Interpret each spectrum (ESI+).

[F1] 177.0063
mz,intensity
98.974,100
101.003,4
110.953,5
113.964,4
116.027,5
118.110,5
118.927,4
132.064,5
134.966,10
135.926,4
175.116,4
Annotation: Likely inorganic or metal-containing ion. This scan alone may not settle the call. Estimated probability 0.78. RT = 74 s

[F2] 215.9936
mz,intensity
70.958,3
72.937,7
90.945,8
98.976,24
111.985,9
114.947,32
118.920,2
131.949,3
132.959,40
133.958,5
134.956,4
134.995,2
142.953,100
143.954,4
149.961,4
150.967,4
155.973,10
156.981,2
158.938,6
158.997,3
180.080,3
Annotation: Likely inorganic or metal-containing ion. Estimated probability 0.80. RT = 91 s

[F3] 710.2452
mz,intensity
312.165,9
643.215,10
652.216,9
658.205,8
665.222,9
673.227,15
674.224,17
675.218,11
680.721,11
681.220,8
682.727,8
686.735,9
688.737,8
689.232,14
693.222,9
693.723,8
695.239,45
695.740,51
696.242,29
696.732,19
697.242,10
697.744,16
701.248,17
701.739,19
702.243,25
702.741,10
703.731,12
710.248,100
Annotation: Precursor loses 2 H2O to 674.224, CH3NO to 665.222. RT = 154 s

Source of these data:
Organism: Pseudomonas aeruginosa
Mass spectrometer: impact
Strain: PAO1
Porcine gastric mucin: none
Medium: SCFM1 artificial sputum medium
Setting: static 24-well plate, 37 C
Time: 72 h
Data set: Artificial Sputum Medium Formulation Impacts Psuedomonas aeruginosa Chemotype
